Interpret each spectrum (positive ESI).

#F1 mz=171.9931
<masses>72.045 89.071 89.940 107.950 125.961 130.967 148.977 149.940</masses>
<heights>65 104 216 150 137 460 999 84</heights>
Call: Likely inorganic or metal-containing ion. Estimated probability 0.80. RT 0.2 min.

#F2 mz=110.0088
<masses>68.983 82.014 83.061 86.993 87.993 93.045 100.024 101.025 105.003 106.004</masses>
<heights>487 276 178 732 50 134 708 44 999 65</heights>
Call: Probably not a sample metabolite as such: magnesium adduct ion, MgC3H4NO2+. Estimated probability 0.80. RT 0.2 min.

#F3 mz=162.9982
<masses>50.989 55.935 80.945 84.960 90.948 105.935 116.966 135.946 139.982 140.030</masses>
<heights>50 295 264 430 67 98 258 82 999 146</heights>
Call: Likely inorganic or metal-containing ion. Estimated probability 0.80. RT 0.2 min.

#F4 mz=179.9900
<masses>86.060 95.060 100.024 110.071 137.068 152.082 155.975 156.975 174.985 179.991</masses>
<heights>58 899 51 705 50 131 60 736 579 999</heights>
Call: Likely inorganic or metal-containing ion. Estimated probability 0.80. RT 0.2 min.

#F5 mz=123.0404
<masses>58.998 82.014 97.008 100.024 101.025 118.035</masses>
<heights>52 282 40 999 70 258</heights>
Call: Probably not a sample metabolite as such: magnesium adduct ion, MgC4H7N2O+. Estimated probability 0.89. RT 0.2 min.

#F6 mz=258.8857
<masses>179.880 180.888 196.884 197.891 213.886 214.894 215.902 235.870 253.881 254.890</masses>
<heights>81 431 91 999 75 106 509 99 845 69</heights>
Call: Likely inorganic or metal-containing ion. Estimated probability 0.80. RT 0.2 min.

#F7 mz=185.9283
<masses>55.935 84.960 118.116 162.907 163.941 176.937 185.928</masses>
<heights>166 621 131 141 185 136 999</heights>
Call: Likely inorganic or metal-containing ion. Estimated probability 0.80. RT 0.2 min.

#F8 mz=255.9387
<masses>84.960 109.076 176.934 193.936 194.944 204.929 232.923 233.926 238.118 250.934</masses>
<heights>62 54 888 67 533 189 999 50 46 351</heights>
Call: Likely inorganic or metal-containing ion. Estimated probability 0.80. RT 0.2 min.

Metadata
Sample origin: Mus musculus
MS platform: Q Exactive
Study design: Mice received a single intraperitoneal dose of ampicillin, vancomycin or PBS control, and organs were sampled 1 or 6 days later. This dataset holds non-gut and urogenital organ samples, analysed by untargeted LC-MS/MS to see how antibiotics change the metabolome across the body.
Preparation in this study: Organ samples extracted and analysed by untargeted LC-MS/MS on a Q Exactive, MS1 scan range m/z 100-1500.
Material: brain
Sex: female
Data set: ABX 3D Mouse Plates 22-28
Repository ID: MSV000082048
